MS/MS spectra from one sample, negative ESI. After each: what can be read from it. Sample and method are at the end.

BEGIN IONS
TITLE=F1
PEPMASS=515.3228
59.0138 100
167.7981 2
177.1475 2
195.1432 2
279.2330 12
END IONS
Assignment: Tentative composition C27H47O9-. (p = 0.81). CE 27.5.
Fragment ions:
279.2330 C18H31O2-
59.0138 C2H3O2-

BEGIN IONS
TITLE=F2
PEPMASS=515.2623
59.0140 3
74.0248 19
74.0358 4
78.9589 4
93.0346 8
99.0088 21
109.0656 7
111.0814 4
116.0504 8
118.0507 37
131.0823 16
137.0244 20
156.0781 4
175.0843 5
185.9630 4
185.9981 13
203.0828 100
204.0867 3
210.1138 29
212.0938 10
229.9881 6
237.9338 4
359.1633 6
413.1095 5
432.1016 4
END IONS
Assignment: Low-mass fragments fit 131.0823 C5H11N2O2-, 118.0507 C4H8NO3-, 116.0504 C8H6N-, 109.0656 C7H9O-, 99.0088 C4H3O3-, 93.0346 C6H5O-, 74.0248 C2H4NO2-. Possible markers: 74.0248 (glycinate). Candidate ion formulas, none certain: C25H35N6O6- 0.11. CE 27.5.

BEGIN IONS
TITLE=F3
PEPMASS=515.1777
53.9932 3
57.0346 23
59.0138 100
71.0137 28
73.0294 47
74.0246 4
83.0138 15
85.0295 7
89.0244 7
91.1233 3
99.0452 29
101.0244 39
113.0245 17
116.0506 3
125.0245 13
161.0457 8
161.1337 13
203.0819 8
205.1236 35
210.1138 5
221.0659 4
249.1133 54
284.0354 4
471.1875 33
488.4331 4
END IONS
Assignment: Ion C23H31O13-, likely [M-H]- of C23H32O13; structure open. (p = 0.88). CE 27.5.
Fragment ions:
471.1875 C22H31O11- (CO2 lost)
249.1133 C14H17O4-
205.1236 C13H17O2-
161.1337 C12H17-
161.0457 C6H9O5-
125.0245 C6H5O3-
113.0245 C5H5O3-
101.0244 C4H5O3-
99.0452 C5H7O2-
89.0244 C3H5O3-
85.0295 C4H5O2-
83.0138 C4H3O2-
73.0294 C3H5O2-
71.0137 C3H3O2-
59.0138 C2H3O2-
57.0346 C3H5O-

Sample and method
Study organism: Astragalus membranaceus
Acquired on: Q Exactive
Study: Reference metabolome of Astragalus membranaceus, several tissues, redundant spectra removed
